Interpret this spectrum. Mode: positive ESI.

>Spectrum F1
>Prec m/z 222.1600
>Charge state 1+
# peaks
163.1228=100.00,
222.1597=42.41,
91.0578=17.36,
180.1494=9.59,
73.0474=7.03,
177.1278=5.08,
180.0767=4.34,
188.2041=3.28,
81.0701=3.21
Ion C12H20N3O+, likely [M+H]+ of C12H19N3O; structure open. (p = 0.85). Eluted at 2.0 min.
Peak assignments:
  222.1597: C12H20N3O+ (precursor)
  180.1494: C10H18N3+
  163.1228: C10H15N2+

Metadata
Organism or sample type: Streptomyces sp.
Instrument: Q Exactive HF
Title: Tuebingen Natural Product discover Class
Tags: Natural compounds, Streptomyces
